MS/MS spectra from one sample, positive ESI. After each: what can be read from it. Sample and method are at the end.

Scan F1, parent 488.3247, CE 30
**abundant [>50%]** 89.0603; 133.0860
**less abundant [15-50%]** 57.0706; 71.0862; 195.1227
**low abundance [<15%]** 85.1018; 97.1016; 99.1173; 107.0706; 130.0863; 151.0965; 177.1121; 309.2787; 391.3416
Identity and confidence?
[M+NH4]+ of C22H46O8S; a weak lead is CCCCCCCCCCCCCCOCCOCCOCCOCCOS(=O)(=O)O or something close to it. (p = 0.63). Observed at 0.5 min.
Chance of each structure for C22H46O8S [M+NH4]+: CCCCCCCCCCCCCCOCCOCCOCCOCCOS(=O)(=O)O, p=0.63; something else, p=0.37

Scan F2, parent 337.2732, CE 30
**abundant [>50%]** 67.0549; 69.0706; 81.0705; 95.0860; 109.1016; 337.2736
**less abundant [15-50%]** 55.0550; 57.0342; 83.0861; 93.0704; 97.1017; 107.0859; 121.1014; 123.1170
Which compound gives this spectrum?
Probably MG 18:2, C21H38O4, as [M+H-H2O]+. (p = 0.70). Observed at 0.5 min.

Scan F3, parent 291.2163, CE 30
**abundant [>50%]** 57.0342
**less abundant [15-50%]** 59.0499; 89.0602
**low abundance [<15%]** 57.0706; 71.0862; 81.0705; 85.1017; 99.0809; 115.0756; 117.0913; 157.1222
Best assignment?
[M+H]+ of C15H30O5; a weak lead is C=CCOCC(C)OCC(C)OCC(C)OCC(C)O or something close to it. (p = 0.51). Observed at 0.5 min.
Chance of each structure for C15H30O5 [M+H]+: C=CCOCC(C)OCC(C)OCC(C)OCC(C)O, p=0.40; 2-[2-[2-(2-prop-2-enoxypropoxy)propoxy]propoxy]propan-1-ol, C=CCOC(C)COC(C)COC(C)COC(C)CO, p=0.18; something else, p=0.42

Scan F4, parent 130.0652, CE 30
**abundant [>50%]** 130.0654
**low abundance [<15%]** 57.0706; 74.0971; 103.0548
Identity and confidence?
Ion formula C9H8N+; adduct and structure open. The spectrum may be mixed. Observed at 0.5 min.

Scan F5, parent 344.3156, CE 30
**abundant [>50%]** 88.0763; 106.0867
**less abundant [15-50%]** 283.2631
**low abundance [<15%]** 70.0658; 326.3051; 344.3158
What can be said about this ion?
[M+H]+ of C20H41NO3; probably N,N-bis(2-hydroxyethyl)hexadecanamide, CCCCCCCCCCCCCCCC(=O)N(CCO)CCO or a near isomer. (p = 0.78). Observed at 0.5 min.
Chance of each structure for C20H41NO3 [M+H]+: N,N-bis(2-hydroxyethyl)hexadecanamide, CCCCCCCCCCCCCCCC(=O)N(CCO)CCO, p=0.78; something else, p=0.22

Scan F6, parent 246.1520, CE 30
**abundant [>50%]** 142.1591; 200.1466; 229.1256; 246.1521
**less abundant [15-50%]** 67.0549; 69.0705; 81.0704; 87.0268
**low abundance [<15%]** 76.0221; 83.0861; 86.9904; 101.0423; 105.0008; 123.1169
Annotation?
[M+H]+ of C12H23NO2S, probably 2-octyl-1,3-thiazolidine-4-carboxylic acid, CCCCCCCCC1NC(C(=O)O)CS1. (p = 0.70). Observed at 0.6 min.
Chance of each structure for C12H23NO2S [M+H]+: 2-octyl-1,3-thiazolidine-4-carboxylic acid, CCCCCCCCC1NC(C(=O)O)CS1, p=0.70; something else, p=0.30

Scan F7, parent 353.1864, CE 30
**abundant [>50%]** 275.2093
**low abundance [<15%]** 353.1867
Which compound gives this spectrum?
Ion formula C16H30N2NaO3S+; adduct and structure open. Another ion of the same compound would help confirm this. (p = 0.94). Observed at 0.6 min.

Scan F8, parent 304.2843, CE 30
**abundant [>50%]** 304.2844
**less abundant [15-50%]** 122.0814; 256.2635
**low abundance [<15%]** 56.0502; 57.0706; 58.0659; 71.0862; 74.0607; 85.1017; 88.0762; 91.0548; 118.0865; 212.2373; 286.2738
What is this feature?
[M+H]+ of C17H37NO3; a weak lead is N,N-bis(2-hydroxyethyl)tridecan-1-amine oxide, CCCCCCCCCCCCC[N+]([O-])(CCO)CCO or something close to it. (p = 0.51). Observed at 0.6 min.
Chance of each structure for C17H37NO3 [M+H]+: N,N-bis(2-hydroxyethyl)tridecan-1-amine oxide, CCCCCCCCCCCCC[N+]([O-])(CCO)CCO, p=0.48; something else, p=0.52

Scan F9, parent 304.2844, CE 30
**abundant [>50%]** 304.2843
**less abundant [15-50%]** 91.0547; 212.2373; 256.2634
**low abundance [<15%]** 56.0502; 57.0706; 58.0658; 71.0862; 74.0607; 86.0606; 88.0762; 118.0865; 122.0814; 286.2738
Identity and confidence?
[M+H]+ of C17H37NO3; a weak lead is N,N-bis(2-hydroxyethyl)tridecan-1-amine oxide, CCCCCCCCCCCCC[N+]([O-])(CCO)CCO or something close to it. (p = 0.51). Observed at 1.2 min.
Chance of each structure for C17H37NO3 [M+H]+: N,N-bis(2-hydroxyethyl)tridecan-1-amine oxide, CCCCCCCCCCCCC[N+]([O-])(CCO)CCO, p=0.48; something else, p=0.52

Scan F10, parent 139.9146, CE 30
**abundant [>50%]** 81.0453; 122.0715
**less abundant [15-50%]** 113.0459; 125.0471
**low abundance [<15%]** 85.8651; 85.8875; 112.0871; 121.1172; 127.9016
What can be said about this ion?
No confident match or formula. Observed at 1.6 min.

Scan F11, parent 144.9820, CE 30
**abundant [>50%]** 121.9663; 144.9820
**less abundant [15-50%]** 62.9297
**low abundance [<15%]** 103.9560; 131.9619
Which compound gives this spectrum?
Reads as inorganic or metal-containing ion. (p = 0.80). Observed at 1.6 min.

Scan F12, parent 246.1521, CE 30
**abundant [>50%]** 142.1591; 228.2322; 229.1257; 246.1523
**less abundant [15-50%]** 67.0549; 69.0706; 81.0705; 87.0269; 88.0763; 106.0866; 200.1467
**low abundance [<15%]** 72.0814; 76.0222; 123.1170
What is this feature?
[M+H]+ of C12H23NO2S; best candidate, uncertain: 2-octyl-1,3-thiazolidine-4-carboxylic acid, CCCCCCCCC1NC(C(=O)O)CS1. Class: Carboxylic acids and derivatives. (p = 0.68) The spectrum may be mixed. Observed at 2.0 min.
Chance of each structure for C12H23NO2S [M+H]+: 2-octyl-1,3-thiazolidine-4-carboxylic acid, CCCCCCCCC1NC(C(=O)O)CS1, p=0.68; something else, p=0.32

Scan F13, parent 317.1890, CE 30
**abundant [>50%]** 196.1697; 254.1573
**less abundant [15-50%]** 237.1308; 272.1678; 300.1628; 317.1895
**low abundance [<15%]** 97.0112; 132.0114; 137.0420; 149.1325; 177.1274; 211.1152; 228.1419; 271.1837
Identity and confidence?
Likely formula C15H28N2O3S ([M+H]+, ion C15H29N2O3S+). (p = 0.77). Observed at 2.2 min.

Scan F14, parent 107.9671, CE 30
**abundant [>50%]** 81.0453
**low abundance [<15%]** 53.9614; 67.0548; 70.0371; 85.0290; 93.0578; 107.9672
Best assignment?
Unassigned. Observed at 2.6 min.

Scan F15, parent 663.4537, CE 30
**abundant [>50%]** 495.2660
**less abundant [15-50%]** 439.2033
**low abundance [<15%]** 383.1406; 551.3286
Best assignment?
[M+H]+ of C42H63O4P; best candidate, uncertain: Tris(2,4-di-tert-butylphenyl)phosphate, CC(C)(C)c1ccc(OP(=O)(Oc2ccc(C(C)(C)C)cc2C(C)(C)C)Oc2ccc(C(C)(C)C)cc2C(C)(C)C)c(C(C)(C)C)c1. (p = 0.51). Observed at 4.2 min.
Chance of each structure for C42H63O4P [M+H]+: Tris(2,4-di-tert-butylphenyl)phosphate, CC(C)(C)c1ccc(OP(=O)(Oc2ccc(C(C)(C)C)cc2C(C)(C)C)Oc2ccc(C(C)(C)C)cc2C(C)(C)C)c(C(C)(C)C)c1, p=0.51; tris(3,5-ditert-butylphenyl) phosphate, CC(C)(C)c1cc(OP(=O)(Oc2cc(C(C)(C)C)cc(C(C)(C)C)c2)Oc2cc(C(C)(C)C)cc(C(C)(C)C)c2)cc(C(C)(C)C)c1, p=0.04; something else, p=0.45

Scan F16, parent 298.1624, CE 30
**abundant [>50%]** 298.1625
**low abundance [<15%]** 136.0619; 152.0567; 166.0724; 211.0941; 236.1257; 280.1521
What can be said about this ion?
Ion formula C13H25NNaO5+; adduct and structure open. Another ion of the same compound would help confirm this. Observed at 4.4 min.

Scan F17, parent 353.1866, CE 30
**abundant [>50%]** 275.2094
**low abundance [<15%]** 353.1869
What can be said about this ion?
Ion formula C16H30N2NaO3S+; adduct and structure open. Another ion of the same compound would help confirm this. (p = 0.94). Observed at 4.7 min.

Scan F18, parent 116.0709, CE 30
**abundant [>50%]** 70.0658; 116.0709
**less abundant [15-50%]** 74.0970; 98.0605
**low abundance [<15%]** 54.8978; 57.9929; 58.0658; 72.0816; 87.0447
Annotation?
[M+H]+ of C5H9NO2; probably Proline, O=C(O)C1CCCN1 or a near isomer. Class: Carboxylic acids and derivatives. (p = 0.78) The spectrum may be mixed. Observed at 4.9 min.
Chance of each structure for C5H9NO2 [M+H]+: Proline, O=C(O)C1CCCN1, p=0.39; 2-(prop-1-enylamino)acetic acid, CC=CNCC(=O)O, p=0.03; something else, p=0.58

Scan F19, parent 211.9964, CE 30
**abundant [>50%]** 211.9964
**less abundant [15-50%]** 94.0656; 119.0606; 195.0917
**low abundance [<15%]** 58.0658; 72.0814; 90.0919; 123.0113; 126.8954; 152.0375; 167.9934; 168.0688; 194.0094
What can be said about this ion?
Not annotated. The spectrum may be mixed. Observed at 5.0 min.

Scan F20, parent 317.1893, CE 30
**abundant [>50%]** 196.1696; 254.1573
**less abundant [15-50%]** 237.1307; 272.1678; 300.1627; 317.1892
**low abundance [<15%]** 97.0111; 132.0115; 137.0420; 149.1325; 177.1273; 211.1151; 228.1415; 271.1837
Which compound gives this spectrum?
Likely formula C15H28N2O3S ([M+H]+, ion C15H29N2O3S+). (p = 0.77). Observed at 5.3 min.

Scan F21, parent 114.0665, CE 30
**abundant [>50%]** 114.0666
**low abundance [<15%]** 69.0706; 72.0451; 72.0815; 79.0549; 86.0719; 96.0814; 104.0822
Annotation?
[M+H]+ of C4H7N3O; a weak lead is Creatinine, CN1CC(=O)NC1=N or something close to it. (p = 0.54). Observed at 5.7 min.
Chance of each structure: Creatinine, CN1CC(=O)NC1=N as [M+H]+, p=0.27; Creatine, CN(CC(=O)O)C(=N)N as [M+H-H2O]+, p=0.07; something else, p=0.66

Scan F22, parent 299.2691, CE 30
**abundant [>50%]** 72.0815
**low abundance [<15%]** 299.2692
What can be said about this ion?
Ion formula C17H35N2O2+; adduct and structure open. (p = 0.97). Observed at 7.0 min.

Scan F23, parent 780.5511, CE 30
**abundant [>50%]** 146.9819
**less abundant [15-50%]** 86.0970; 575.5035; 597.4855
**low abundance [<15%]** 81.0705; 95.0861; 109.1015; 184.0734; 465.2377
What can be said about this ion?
Likely formula C42H80NO8P ([M+Na]+, ion C42H80NNaO8P+). Class: Glycerophospholipids. (p = 0.83). Observed at 7.4 min.

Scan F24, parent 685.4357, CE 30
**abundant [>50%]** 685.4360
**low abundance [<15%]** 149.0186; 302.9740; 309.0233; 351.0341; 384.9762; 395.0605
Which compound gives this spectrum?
Ion formula C42H63NaO4P+; adduct and structure open. Another ion of the same compound would help confirm this. Observed at 7.6 min.

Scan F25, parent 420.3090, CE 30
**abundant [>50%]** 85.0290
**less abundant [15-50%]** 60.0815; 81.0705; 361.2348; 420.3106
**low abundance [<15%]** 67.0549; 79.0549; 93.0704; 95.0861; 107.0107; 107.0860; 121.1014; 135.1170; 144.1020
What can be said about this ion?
Probably CAR 16:1, C23H43NO4, as [M+Na]+. Another ion of the same compound would help confirm this. (p = 0.88). Observed at 7.8 min.

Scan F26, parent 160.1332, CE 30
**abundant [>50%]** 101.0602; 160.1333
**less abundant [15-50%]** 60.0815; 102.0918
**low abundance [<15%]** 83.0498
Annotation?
[M]+ of C8H18NO2; best candidate, uncertain: (2-hydroxy-4-oxopentyl)-trimethylazanium, CC(=O)CC(O)C[N+](C)(C)C. (p = 0.62). Observed at 8.3 min.
Chance of each structure for C8H18NO2 [M]+: (2-hydroxy-4-oxopentyl)-trimethylazanium, CC(=O)CC(O)C[N+](C)(C)C, p=0.62; something else, p=0.38

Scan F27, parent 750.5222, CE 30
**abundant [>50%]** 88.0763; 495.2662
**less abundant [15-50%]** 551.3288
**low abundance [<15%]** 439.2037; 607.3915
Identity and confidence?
Tentative formulas, best first: C46H73NO5P+ 0.35. Low-mass fragments fit 88.0763 C4H10NO+. Observed at 8.4 min.

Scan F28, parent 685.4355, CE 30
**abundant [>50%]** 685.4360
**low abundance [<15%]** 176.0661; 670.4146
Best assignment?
[M+Na]+ of C42H63O4P, probably Tris(2,4-di-tert-butylphenyl)phosphate, CC(C)(C)c1ccc(OP(=O)(Oc2ccc(C(C)(C)C)cc2C(C)(C)C)Oc2ccc(C(C)(C)C)cc2C(C)(C)C)c(C(C)(C)C)c1. Another ion of the same compound would help confirm this. (p = 0.80). Observed at 8.4 min.

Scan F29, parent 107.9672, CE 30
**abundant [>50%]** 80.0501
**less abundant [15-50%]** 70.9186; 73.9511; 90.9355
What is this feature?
Reads as inorganic or metal-containing ion. (p = 0.65). Observed at 8.7 min.

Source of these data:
Organism: Mus musculus
Acquired on: Thermo Q Exactive HF-X Orbitrap
Material: Liver
Extract: acetonitrile/methanol/water 4/4/2
Treatment: fasting 18 h
Method: HILIC positive mode
Genotype: hepatic Pptc7 knockout
Study: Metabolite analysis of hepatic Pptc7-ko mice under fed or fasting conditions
